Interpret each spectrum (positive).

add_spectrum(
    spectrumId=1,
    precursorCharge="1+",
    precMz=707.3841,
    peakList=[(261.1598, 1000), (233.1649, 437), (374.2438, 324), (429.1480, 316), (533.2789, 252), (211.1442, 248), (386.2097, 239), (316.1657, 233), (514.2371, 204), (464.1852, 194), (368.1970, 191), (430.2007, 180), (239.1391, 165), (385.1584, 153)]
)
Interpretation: Best ion formula, uncertain: C42H51N4O6+. Elutes at 6.0 min.
Peak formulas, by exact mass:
  m/z 211.1442 C11H19N2O2+
  m/z 233.1649 C14H21N2O+
  m/z 239.1391 C12H19N2O3+
  m/z 261.1598 C15H21N2O2+
  m/z 316.1657 C17H22N3O3+
  m/z 368.1970 C21H26N3O3+
  m/z 374.2438 C21H32N3O3+
  m/z 385.1584 C29H21O+
  m/z 429.1480 C30H21O3+
  m/z 430.2007 C27H28NO4+
  m/z 464.1852 C30H26NO4+
  m/z 514.2371 C35H32NO3+ (loss of C7H19N3O3)
  m/z 533.2789 C35H37N2O3+ (loss of C7H14N2O3)

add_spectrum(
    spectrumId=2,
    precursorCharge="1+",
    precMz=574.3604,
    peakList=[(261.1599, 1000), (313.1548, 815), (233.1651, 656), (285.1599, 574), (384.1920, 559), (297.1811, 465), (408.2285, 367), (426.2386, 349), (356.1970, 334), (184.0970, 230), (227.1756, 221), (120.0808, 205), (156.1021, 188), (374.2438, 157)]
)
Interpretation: Ion C30H48N5O6+, likely [M+NH4]+ of C30H44N4O6; structure open. Elutes at 6.0 min.
Peak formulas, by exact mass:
  m/z 156.1021 C8H14NO2+
  m/z 184.0970 C9H14NO3+
  m/z 227.1756 C12H23N2O2+
  m/z 233.1651 C14H21N2O+
  m/z 261.1599 C15H21N2O2+
  m/z 285.1599 C17H21N2O2+
  m/z 297.1811 C15H25N2O4+
  m/z 313.1548 C18H21N2O3+
  m/z 356.1970 C20H26N3O3+
  m/z 374.2438 C21H32N3O3+
  m/z 384.1920 C21H26N3O4+ (loss of C9H22N2O2)
  m/z 408.2285 C26H32O4+•
  m/z 426.2386 C24H32N3O4+ (loss of C6H16N2O2)

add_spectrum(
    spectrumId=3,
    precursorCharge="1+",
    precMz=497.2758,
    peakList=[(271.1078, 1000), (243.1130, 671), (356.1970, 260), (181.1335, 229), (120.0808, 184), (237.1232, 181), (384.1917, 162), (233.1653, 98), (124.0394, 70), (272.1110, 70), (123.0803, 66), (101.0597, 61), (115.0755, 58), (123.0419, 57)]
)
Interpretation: Best ion formula, uncertain: C27H37N4O5+. Elutes at 6.0 min.
Peak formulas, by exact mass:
  m/z 101.0597 C5H9O2+
  m/z 115.0755 C6H11O2+
  m/z 123.0803 C8H11O+
  m/z 124.0394 C6H6NO2+
  m/z 181.1335 C10H17N2O+
  m/z 233.1653 C14H21N2O+
  m/z 237.1232 C12H17N2O3+
  m/z 243.1130 C14H15N2O2+
  m/z 271.1078 C15H15N2O3+
  m/z 356.1970 C20H26N3O3+ (loss of C7H11NO2)
  m/z 384.1917 C21H26N3O4+ (loss of C6H11NO)

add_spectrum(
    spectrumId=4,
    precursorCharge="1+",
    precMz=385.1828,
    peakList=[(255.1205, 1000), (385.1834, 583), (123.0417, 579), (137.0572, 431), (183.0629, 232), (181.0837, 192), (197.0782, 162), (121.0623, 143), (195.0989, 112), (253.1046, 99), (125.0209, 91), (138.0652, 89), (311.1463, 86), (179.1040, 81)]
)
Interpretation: Best ion formula, uncertain: C17H30NaO8+. Elutes at 10.4 min.
Peak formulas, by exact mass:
  m/z 121.0623 C6H10NaO+
  m/z 123.0417 C5H8NaO2+
  m/z 125.0209 C4H6NaO3+
  m/z 137.0572 C6H10NaO2+
  m/z 179.1040 C9H16NaO2+
  m/z 181.0837 C8H14NaO3+
  m/z 183.0629 C7H12NaO4+
  m/z 195.0989 C9H16NaO3+ (loss of C8H14O5)
  m/z 197.0782 C8H14NaO4+ (loss of C9H16O4)
  m/z 253.1046 C11H18NaO5+ (loss of C6H12O3)
  m/z 255.1205 C11H20NaO5+ (loss of C6H10O3)
  m/z 311.1463 C14H24NaO6+ (loss of C3H6O2)
  m/z 385.1834 precursor

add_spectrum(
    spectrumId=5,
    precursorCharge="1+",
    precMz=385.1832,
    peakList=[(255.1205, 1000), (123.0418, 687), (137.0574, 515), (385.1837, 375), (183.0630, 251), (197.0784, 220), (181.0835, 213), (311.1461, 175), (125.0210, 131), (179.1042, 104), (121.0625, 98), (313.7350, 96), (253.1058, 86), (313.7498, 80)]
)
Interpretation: Best ion formula, uncertain: C17H30NaO8+. Elutes at 10.0 min.
Peak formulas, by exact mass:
  m/z 121.0625 C6H10NaO+
  m/z 123.0418 C5H8NaO2+
  m/z 125.0210 C4H6NaO3+
  m/z 137.0574 C6H10NaO2+
  m/z 179.1042 C9H16NaO2+
  m/z 181.0835 C8H14NaO3+
  m/z 183.0630 C7H12NaO4+
  m/z 197.0784 C8H14NaO4+ (loss of C9H16O4)
  m/z 253.1058 C11H18NaO5+ (loss of C6H12O3)
  m/z 255.1205 C11H20NaO5+ (loss of C6H10O3)
  m/z 311.1461 C14H24NaO6+ (loss of C3H6O2)
  m/z 385.1837 precursor

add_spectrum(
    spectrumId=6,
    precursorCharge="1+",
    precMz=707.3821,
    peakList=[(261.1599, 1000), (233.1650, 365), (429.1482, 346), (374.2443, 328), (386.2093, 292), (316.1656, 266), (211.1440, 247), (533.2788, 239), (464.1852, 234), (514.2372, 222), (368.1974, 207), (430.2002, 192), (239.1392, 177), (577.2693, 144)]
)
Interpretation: Best ion formula, uncertain: C42H51N4O6+. Elutes at 6.1 min.
Peak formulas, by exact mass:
  m/z 211.1440 C11H19N2O2+
  m/z 233.1650 C14H21N2O+
  m/z 239.1392 C12H19N2O3+
  m/z 261.1599 C15H21N2O2+
  m/z 316.1656 C17H22N3O3+
  m/z 368.1974 C21H26N3O3+
  m/z 374.2443 C21H32N3O3+
  m/z 429.1482 C30H21O3+
  m/z 430.2002 C27H28NO4+
  m/z 464.1852 C30H26NO4+
  m/z 514.2372 C35H32NO3+ (loss of C7H19N3O3)
  m/z 577.2693 C36H37N2O5+ (loss of C6H14N2O)

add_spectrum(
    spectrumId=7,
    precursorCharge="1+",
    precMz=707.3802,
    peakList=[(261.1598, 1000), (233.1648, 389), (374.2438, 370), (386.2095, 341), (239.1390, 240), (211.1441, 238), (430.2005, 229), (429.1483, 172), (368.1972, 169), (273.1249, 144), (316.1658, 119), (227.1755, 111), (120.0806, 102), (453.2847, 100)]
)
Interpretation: Best ion formula, uncertain: C42H51N4O6+. Elutes at 6.4 min.
Peak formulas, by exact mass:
  m/z 211.1441 C11H19N2O2+
  m/z 227.1755 C12H23N2O2+
  m/z 233.1648 C14H21N2O+
  m/z 239.1390 C12H19N2O3+
  m/z 261.1598 C15H21N2O2+
  m/z 273.1249 C15H17N2O3+
  m/z 316.1658 C17H22N3O3+
  m/z 368.1972 C21H26N3O3+
  m/z 374.2438 C21H32N3O3+
  m/z 429.1483 C30H21O3+
  m/z 430.2005 C27H28NO4+
  m/z 453.2847 C26H37N4O3+

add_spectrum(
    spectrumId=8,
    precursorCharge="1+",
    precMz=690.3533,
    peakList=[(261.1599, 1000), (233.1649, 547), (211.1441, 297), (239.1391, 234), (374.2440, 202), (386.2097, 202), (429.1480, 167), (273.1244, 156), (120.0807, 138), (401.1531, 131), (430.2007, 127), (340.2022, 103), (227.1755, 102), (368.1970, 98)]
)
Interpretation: No annotation. Elutes at 6.3 min.

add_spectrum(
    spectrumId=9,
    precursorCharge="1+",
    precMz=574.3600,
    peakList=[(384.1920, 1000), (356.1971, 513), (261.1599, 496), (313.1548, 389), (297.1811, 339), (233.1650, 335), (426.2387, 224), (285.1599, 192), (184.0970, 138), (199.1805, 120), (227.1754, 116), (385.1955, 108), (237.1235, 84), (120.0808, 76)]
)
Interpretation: Ion C30H48N5O6+, likely [M+NH4]+ of C30H44N4O6; structure open. Elutes at 5.9 min.
Peak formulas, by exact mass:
  m/z 184.0970 C9H14NO3+
  m/z 199.1805 C11H23N2O+
  m/z 227.1754 C12H23N2O2+
  m/z 233.1650 C14H21N2O+
  m/z 237.1235 C12H17N2O3+
  m/z 261.1599 C15H21N2O2+
  m/z 285.1599 C17H21N2O2+
  m/z 297.1811 C15H25N2O4+
  m/z 313.1548 C18H21N2O3+
  m/z 356.1971 C20H26N3O3+
  m/z 384.1920 C21H26N3O4+ (loss of C9H22N2O2)
  m/z 426.2387 C24H32N3O4+ (loss of C6H16N2O2)

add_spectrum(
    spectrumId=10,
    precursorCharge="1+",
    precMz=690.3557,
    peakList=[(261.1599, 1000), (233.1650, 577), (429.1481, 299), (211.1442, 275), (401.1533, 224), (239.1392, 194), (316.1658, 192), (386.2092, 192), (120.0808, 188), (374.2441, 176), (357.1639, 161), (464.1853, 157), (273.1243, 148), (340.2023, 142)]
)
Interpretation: Not annotated. Elutes at 6.0 min.

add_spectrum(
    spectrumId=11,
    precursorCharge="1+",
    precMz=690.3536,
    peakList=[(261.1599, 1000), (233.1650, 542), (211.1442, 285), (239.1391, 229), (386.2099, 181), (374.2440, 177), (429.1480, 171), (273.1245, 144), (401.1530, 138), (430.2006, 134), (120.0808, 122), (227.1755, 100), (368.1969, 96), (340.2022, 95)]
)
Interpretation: Not annotated. Elutes at 6.2 min.

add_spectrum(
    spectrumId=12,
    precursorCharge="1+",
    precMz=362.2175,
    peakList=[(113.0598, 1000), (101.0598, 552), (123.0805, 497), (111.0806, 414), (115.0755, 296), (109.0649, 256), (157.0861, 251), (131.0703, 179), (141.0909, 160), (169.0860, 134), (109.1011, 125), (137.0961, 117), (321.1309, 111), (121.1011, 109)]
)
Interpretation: Ion C17H32NO7+, likely [M+NH4]+ of C17H28O7; structure open. Elutes at 6.1 min.
Peak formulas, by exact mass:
  m/z 101.0598 C5H9O2+
  m/z 109.0649 C7H9O+
  m/z 109.1011 C8H13+
  m/z 111.0806 C7H11O+
  m/z 113.0598 C6H9O2+
  m/z 115.0755 C6H11O2+
  m/z 121.1011 C9H13+
  m/z 123.0805 C8H11O+
  m/z 131.0703 C6H11O3+
  m/z 137.0961 C9H13O+
  m/z 141.0909 C8H13O2+
  m/z 157.0861 C8H13O3+
  m/z 169.0860 C9H13O3+ (loss of C8H19NO4)

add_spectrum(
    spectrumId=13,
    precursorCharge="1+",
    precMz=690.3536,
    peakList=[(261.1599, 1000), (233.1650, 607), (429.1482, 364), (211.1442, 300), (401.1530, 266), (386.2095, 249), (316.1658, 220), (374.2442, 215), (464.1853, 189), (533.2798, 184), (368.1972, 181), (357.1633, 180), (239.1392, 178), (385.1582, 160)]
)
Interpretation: No confident match or formula. Elutes at 6.0 min.

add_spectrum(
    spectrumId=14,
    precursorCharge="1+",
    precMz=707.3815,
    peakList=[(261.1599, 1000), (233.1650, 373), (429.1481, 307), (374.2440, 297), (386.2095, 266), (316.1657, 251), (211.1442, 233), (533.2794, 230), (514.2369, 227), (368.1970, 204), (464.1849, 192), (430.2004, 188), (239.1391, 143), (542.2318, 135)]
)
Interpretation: Best ion formula, uncertain: C42H51N4O6+. Elutes at 6.0 min.
Peak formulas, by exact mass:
  m/z 211.1442 C11H19N2O2+
  m/z 233.1650 C14H21N2O+
  m/z 239.1391 C12H19N2O3+
  m/z 261.1599 C15H21N2O2+
  m/z 316.1657 C17H22N3O3+
  m/z 368.1970 C21H26N3O3+
  m/z 374.2440 C21H32N3O3+
  m/z 429.1481 C30H21O3+
  m/z 430.2004 C27H28NO4+
  m/z 464.1849 C30H26NO4+
  m/z 514.2369 C35H32NO3+ (loss of C7H19N3O3)
  m/z 533.2794 C35H37N2O3+ (loss of C7H14N2O3)

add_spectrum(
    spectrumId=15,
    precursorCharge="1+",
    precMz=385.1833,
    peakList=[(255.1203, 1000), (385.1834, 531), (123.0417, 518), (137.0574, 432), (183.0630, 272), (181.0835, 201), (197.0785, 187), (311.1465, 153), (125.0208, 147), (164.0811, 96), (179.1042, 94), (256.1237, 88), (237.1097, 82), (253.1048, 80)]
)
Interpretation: Best ion formula, uncertain: C17H30NaO8+. Elutes at 10.3 min.
Peak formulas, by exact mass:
  m/z 123.0417 C5H8NaO2+
  m/z 125.0208 C4H6NaO3+
  m/z 137.0574 C6H10NaO2+
  m/z 179.1042 C9H16NaO2+
  m/z 181.0835 C8H14NaO3+
  m/z 183.0630 C7H12NaO4+
  m/z 197.0785 C8H14NaO4+ (loss of C9H16O4)
  m/z 237.1097 C11H18NaO4+ (loss of C6H12O4)
  m/z 253.1048 C11H18NaO5+ (loss of C6H12O3)
  m/z 255.1203 C11H20NaO5+ (loss of C6H10O3)
  m/z 311.1465 C14H24NaO6+ (loss of C3H6O2)
  m/z 385.1834 precursor

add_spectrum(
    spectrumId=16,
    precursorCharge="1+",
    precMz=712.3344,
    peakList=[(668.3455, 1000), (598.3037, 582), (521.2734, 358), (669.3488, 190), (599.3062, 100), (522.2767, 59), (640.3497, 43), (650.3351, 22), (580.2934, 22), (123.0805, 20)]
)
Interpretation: Candidate ion formulas, none certain: C38H50NO12+ 0.15. Precursor loses CO2 to 668.3455. Elutes at 6.3 min.

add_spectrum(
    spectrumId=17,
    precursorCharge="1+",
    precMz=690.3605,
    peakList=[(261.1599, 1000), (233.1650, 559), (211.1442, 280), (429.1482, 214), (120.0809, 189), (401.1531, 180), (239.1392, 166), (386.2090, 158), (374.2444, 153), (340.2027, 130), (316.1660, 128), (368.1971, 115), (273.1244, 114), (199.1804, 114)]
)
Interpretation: Unassigned. Elutes at 6.0 min.

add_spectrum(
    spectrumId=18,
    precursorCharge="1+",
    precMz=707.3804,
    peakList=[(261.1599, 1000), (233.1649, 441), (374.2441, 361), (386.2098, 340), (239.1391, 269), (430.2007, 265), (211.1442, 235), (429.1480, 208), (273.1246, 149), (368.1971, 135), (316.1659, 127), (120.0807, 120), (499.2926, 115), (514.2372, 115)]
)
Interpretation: Best ion formula, uncertain: C42H51N4O6+. Elutes at 6.2 min.
Peak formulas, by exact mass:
  m/z 211.1442 C11H19N2O2+
  m/z 233.1649 C14H21N2O+
  m/z 239.1391 C12H19N2O3+
  m/z 261.1599 C15H21N2O2+
  m/z 273.1246 C15H17N2O3+
  m/z 316.1659 C17H22N3O3+
  m/z 368.1971 C21H26N3O3+
  m/z 374.2441 C21H32N3O3+
  m/z 429.1480 C30H21O3+
  m/z 430.2007 C27H28NO4+
  m/z 499.2926 C27H39N4O5+
  m/z 514.2372 C35H32NO3+ (loss of C7H19N3O3)

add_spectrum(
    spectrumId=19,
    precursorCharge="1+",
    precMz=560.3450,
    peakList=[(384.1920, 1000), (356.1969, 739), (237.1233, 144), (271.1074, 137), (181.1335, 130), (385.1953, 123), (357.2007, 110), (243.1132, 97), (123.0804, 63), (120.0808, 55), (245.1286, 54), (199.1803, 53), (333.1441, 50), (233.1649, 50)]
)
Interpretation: Unassigned. Elutes at 6.4 min.

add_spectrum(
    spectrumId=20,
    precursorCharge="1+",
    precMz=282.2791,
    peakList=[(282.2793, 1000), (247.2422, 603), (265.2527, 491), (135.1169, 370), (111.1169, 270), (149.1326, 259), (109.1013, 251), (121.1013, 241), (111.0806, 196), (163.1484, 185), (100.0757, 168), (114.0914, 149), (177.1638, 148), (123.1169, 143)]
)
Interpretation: A weak lead: FA 18:1 amide, C18H35NO, [M+H]+. Elutes at 8.3 min.
Peak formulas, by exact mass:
  m/z 100.0757 C5H10NO+ (loss of C13H26)
  m/z 109.1013 C8H13+ (loss of C10H23NO)
  m/z 111.0806 C7H11O+ (loss of C11H25N)
  m/z 111.1169 C8H15+ (loss of C10H21NO)
  m/z 114.0914 C6H12NO+ (loss of C12H24)
  m/z 121.1013 C9H13+ (loss of C9H23NO)
  m/z 123.1169 C9H15+ (loss of C9H21NO)
  m/z 135.1169 C10H15+ (loss of C8H21NO)
  m/z 149.1326 C11H17+ (loss of C7H19NO)
  m/z 247.2422 C18H31+ (loss of H2O + NH3)
  m/z 265.2527 C18H33O+ (loss of NH3)
  m/z 282.2793 precursor

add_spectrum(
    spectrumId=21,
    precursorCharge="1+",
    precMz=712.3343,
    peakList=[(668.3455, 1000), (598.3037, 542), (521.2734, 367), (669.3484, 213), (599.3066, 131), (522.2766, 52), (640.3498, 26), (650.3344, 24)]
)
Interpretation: Candidate ion formulas, none certain: C38H50NO12+ 0.15. Precursor loses CO2 to 668.3455. Elutes at 6.2 min.

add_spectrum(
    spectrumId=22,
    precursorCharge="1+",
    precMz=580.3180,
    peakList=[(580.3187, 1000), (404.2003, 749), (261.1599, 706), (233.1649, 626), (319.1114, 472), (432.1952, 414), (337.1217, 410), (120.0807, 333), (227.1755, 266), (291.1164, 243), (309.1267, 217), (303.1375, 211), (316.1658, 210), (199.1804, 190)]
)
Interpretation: Candidate ion formulas, none certain: C36H42N3O4+ 0.11. Elutes at 6.0 min.

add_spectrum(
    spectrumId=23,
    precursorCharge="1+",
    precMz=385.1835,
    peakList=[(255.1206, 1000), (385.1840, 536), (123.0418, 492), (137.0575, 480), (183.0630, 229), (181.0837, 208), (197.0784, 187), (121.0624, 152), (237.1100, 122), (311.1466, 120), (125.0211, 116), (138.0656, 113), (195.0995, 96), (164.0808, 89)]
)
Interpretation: Best ion formula, uncertain: C17H30NaO8+. Elutes at 10.6 min.
Peak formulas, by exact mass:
  m/z 121.0624 C6H10NaO+
  m/z 123.0418 C5H8NaO2+
  m/z 125.0211 C4H6NaO3+
  m/z 137.0575 C6H10NaO2+
  m/z 181.0837 C8H14NaO3+
  m/z 183.0630 C7H12NaO4+
  m/z 195.0995 C9H16NaO3+ (loss of C8H14O5)
  m/z 197.0784 C8H14NaO4+ (loss of C9H16O4)
  m/z 237.1100 C11H18NaO4+ (loss of C6H12O4)
  m/z 255.1206 C11H20NaO5+ (loss of C6H10O3)
  m/z 311.1466 C14H24NaO6+ (loss of C3H6O2)
  m/z 385.1840 precursor

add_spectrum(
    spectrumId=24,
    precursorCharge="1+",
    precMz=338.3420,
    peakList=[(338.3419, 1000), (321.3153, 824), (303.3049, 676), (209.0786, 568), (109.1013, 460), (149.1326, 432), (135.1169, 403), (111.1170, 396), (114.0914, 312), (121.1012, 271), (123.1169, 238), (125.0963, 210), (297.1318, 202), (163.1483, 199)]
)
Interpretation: A weak lead: FA 22:1 amide, C22H43NO, [M+H]+. Elutes at 8.4 min.
Peak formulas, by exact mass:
  m/z 109.1013 C8H13+
  m/z 111.1170 C8H15+
  m/z 114.0914 C6H12NO+
  m/z 121.1012 C9H13+
  m/z 123.1169 C9H15+
  m/z 125.0963 C8H13O+
  m/z 135.1169 C10H15+
  m/z 149.1326 C11H17+ (loss of C11H27NO)
  m/z 163.1483 C12H19+ (loss of C10H25NO)
  m/z 303.3049 C22H39+ (loss of H2O + NH3)
  m/z 321.3153 C22H41O+ (loss of NH3)
  m/z 338.3419 precursor

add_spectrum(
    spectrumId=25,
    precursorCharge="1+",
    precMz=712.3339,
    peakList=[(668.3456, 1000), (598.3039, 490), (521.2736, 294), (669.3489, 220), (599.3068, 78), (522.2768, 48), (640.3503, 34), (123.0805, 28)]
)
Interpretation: Candidate ion formulas, none certain: C38H50NO12+ 0.23. Precursor loses CO2 to 668.3456. Elutes at 6.0 min.

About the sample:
Source: Streptomyces sp.
Mass spectrometer: Q Exactive
Medium: ISP-2 agar
Extract: methanol
Method: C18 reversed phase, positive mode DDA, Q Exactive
Time: 14 days
Material: culture extract
Data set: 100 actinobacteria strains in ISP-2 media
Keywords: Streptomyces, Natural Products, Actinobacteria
